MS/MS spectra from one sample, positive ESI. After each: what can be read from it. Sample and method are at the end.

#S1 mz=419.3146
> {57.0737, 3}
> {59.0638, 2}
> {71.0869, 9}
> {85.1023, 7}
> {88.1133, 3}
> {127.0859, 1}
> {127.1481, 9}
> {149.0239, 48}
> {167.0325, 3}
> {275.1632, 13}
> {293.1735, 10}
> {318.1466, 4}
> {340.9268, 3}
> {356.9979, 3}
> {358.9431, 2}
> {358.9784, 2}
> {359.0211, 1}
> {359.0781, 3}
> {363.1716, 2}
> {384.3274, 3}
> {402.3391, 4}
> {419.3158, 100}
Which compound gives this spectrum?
[M+H]+ of C26H42O4; a weak lead is Diisononyl phthalate, CC(C)CCCCCCOC(=O)c1ccccc1C(=O)OCCCCCCC(C)C or something close to it. Likely class: Benzene and substituted derivatives. A better scan would help confirm this. (p = 0.69). Retention 4.4 min.
Assigned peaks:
  419.3158 C26H43O4+ precursor
  293.1735 C17H25O4+
  275.1632 C17H23O3+
  149.0239 C8H5O3+
  127.1481 C9H19+
  85.1023 C6H13+
Ranked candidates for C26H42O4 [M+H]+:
  Diisononyl phthalate, CC(C)CCCCCCOC(=O)c1ccccc1C(=O)OCCCCCCC(C)C 69%
  Bis(3,5,5-trimethylhexyl) phthalate, CC(CCOC(=O)c1ccccc1C(=O)OCCC(C)CC(C)(C)C)CC(C)(C)C 7%
  not listed 24%

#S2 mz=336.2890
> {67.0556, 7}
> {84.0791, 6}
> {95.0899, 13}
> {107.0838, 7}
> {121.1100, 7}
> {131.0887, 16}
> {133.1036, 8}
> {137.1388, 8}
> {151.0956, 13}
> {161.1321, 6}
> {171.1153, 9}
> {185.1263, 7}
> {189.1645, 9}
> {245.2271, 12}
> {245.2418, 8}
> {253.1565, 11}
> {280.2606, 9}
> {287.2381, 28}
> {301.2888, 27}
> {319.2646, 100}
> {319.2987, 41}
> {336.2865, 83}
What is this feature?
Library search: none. No confident formula. Mass differences fit NH3 to 319.2646, C3H9NO2 to 245.2271. Small ions: 161.1321 C12H17+. Retention 4.0 min.

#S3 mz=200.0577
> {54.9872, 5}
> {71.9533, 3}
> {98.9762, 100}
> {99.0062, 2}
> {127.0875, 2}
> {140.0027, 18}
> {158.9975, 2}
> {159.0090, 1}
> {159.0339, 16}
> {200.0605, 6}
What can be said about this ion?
Probably not a sample metabolite as such: calcium adduct ion, CaC7H14NO3+. (p = 0.58). Retention 4.3 min.

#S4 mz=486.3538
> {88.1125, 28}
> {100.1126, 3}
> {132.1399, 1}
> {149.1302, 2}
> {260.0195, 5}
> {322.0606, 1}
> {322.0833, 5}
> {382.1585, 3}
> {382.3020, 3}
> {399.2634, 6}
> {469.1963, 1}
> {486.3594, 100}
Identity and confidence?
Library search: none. Candidate ion formulas, none certain: C25H48N3O6+ (score 0.09, explains 54%). Small ions: 100.1126 C6H14N+, 88.1125 C5H14N+. Retention 4.5 min.

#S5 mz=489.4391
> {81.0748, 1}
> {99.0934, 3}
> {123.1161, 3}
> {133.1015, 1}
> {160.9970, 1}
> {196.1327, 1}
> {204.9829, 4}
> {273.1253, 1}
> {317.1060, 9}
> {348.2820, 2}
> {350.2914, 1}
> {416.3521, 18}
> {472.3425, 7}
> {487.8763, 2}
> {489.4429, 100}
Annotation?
Ion formula probably C31H57N2O2+. Retention 4.3 min.

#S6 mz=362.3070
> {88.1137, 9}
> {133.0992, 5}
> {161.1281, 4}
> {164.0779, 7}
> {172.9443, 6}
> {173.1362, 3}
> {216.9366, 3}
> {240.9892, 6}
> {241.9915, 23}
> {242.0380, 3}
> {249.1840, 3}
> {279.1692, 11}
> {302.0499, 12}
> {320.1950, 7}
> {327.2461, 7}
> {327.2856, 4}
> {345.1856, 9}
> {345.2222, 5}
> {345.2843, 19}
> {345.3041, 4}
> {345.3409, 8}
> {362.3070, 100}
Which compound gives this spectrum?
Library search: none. No confident formula. Retention 4.2 min.

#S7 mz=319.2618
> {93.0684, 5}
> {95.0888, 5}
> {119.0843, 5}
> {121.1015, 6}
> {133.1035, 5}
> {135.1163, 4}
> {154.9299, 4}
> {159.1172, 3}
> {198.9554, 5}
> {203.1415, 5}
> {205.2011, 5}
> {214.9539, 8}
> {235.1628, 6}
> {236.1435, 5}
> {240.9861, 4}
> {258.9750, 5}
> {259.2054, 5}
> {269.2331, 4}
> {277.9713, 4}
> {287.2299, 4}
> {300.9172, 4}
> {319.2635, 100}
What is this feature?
Ion formula probably C21H35O2+. Retention 4.0 min.

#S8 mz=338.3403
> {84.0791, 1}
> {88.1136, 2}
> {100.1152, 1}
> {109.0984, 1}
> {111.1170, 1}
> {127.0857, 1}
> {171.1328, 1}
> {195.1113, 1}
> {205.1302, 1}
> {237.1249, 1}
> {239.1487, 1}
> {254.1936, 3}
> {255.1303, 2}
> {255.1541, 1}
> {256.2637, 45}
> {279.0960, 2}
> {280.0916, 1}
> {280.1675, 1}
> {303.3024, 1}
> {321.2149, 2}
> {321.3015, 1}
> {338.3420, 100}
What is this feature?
Ion formula probably C22H44NO+. A better scan would help confirm this. (p = 0.72). Retention 4.2 min.
Assigned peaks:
  338.3420 C22H44NO+ precursor
  256.2637 C16H34NO+

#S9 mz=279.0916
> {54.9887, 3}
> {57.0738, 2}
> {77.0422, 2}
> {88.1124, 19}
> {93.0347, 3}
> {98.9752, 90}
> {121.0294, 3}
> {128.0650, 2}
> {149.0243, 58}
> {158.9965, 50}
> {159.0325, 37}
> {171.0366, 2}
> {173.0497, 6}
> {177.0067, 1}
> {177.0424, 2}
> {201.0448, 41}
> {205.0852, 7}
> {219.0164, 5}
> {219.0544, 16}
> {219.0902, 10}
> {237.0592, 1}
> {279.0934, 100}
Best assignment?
Reads as metal adduct ion. (p = 0.56). Retention 4.8 min.

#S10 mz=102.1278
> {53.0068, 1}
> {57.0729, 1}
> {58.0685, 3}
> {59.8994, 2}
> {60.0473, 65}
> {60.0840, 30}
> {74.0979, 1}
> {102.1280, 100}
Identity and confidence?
Ion formula probably C6H16N+. Retention 4.3 min.

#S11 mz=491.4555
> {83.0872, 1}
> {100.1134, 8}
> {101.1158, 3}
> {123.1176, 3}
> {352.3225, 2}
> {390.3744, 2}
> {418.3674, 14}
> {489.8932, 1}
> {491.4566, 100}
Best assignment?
[M+H]+ of C31H58N2O2; a weak lead is CCCCCCCCCCCCCCCCCCC1CC(=O)N(C2CC(C)(C)NC(C)(C)C2)C1=O or something close to it. (p = 0.70). Retention 4.7 min.
Assigned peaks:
  491.4566 C31H59N2O2+ precursor
  418.3674 C27H48NO2+
  390.3744 C26H48NO+
  352.3225 C22H42NO2+
  123.1176 C9H15+
Ranked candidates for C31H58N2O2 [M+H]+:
  CCCCCCCCCCCCCCCCCCC1CC(=O)N(C2CC(C)(C)NC(C)(C)C2)C1=O 70%
  not listed 30%

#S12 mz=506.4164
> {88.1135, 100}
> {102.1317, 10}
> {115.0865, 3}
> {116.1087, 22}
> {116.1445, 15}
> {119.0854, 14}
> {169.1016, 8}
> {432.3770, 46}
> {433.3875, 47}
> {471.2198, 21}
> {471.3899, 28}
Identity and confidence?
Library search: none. No confident formula. Small ions: 169.1016 C13H13+, 119.0854 C9H11+, 116.1445 C7H18N+. Retention 4.5 min.

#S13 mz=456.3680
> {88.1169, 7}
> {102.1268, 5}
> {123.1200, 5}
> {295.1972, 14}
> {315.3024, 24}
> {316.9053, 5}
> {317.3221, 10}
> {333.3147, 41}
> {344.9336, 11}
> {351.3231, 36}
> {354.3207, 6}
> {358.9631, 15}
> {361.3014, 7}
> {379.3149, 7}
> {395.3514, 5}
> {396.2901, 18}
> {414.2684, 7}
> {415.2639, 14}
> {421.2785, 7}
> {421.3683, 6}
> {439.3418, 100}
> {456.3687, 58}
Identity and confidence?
Ion formula probably C26H50NO5+. This spectrum alone may not be enough to confirm it. (p = 0.68). Retention 4.0 min.
Assigned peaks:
  456.3687 C26H50NO5+ precursor
  439.3418 C26H47O5+
  396.2901 C23H40O5+•
  395.3514 C25H47O3+
  333.3147 C23H41O+
  317.3221 C23H41+

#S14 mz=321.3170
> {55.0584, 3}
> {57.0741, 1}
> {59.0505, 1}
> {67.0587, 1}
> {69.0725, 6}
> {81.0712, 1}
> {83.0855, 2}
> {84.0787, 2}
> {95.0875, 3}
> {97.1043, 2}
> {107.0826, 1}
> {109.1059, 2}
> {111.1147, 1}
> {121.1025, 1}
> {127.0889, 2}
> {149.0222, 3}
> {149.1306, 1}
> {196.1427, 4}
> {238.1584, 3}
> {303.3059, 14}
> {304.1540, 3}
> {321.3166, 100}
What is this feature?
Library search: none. No confident formula. Mass differences fit H2O to 303.3059. Small ions: 83.0855 C6H11+. Retention 4.5 min.

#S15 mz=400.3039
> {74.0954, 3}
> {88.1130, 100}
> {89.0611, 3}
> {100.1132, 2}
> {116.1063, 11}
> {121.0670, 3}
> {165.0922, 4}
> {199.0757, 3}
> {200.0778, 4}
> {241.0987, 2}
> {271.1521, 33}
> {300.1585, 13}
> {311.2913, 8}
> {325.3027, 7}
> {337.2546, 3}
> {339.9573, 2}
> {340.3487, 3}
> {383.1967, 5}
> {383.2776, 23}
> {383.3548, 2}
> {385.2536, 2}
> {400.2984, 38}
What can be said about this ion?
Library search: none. No confident formula. Mass differences fit NH3 to 383.2776. Small ions: 88.1130 C5H14N+. Retention 4.4 min.

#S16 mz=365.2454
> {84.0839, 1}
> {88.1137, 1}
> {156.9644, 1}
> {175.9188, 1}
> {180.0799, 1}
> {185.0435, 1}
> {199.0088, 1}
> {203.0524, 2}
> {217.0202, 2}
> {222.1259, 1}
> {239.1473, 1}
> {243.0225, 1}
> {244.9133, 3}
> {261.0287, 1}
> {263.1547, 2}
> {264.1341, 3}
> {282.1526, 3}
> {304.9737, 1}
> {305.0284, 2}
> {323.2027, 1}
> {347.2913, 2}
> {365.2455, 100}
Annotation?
Composition C23H34NaO2+; not identified further. This ion alone may not settle the call. Retention 3.8 min.

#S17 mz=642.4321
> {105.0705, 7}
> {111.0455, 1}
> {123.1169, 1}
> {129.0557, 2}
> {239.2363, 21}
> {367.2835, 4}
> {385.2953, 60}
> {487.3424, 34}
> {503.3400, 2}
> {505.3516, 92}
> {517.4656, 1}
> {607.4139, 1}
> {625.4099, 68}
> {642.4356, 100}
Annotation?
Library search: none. Candidate ion formulas, none certain: C38H60NO7+ (score 0.14, explains 96%). Mass differences fit NH3 to 625.4099. Small ions: 105.0705 C8H9+. Retention 4.6 min.

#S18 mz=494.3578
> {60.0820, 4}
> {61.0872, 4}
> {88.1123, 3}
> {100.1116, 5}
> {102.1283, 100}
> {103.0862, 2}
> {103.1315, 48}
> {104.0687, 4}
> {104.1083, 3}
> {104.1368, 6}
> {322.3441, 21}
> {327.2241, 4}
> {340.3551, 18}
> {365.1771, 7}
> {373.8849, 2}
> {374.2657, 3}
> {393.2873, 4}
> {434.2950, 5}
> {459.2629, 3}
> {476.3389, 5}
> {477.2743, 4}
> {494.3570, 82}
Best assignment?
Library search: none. No confident formula. Small ions: 102.1283 C6H16N+, 100.1116 C6H14N+. Retention 3.9 min.

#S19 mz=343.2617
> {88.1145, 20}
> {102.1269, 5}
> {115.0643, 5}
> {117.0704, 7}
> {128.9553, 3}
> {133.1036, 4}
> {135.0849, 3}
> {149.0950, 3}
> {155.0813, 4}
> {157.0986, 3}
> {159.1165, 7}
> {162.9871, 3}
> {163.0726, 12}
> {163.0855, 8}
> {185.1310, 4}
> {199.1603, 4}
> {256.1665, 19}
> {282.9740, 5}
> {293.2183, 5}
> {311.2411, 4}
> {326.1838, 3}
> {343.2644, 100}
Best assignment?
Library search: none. No confident formula. Small ions: 159.1165 C12H15+, 117.0704 C9H9+, 102.1269 C6H16N+. Retention 3.8 min.

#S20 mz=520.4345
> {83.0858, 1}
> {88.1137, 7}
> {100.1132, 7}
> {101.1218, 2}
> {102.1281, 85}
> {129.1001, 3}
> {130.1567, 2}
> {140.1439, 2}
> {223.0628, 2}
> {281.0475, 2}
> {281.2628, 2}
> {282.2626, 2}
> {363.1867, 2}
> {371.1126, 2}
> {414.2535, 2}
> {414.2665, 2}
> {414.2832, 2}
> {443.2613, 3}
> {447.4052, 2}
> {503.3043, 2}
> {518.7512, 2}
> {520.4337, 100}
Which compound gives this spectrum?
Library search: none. Candidate ion formulas, none certain: C32H58NO4+ (score 0.56, explains 44%). Small ions: 102.1281 C6H16N+, 100.1132 C6H14N+. Retention 4.7 min.

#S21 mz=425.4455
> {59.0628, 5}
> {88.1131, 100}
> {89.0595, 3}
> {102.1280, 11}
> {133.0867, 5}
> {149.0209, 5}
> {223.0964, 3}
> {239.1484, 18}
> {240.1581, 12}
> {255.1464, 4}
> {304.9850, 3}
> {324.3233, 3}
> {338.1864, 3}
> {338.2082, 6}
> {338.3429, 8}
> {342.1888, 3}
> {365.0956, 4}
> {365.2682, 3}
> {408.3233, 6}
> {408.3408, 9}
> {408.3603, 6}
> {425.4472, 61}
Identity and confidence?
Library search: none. Candidate ion formulas, none certain: C27H57N2O+ (score 0.11, explains 29%). Small ions: 102.1280 C6H16N+, 88.1131 C5H14N+. Retention 4.2 min.

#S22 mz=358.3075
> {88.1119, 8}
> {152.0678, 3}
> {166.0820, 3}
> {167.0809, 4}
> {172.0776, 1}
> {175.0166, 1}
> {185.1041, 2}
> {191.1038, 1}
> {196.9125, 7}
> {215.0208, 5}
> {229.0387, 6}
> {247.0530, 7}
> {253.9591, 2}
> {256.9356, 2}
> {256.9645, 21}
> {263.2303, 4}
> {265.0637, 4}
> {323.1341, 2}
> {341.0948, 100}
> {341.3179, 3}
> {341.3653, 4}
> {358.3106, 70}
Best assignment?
Ion formula probably C22H41NNaO+. This ion alone may not settle the call. Some main peaks are unassigned, so the spectrum may be mixed. Retention 3.9 min.

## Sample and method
Organism or sample type: Mus musculus
Sample: material: retina; genotype: db/m; health: control; enos background: +/+
Study: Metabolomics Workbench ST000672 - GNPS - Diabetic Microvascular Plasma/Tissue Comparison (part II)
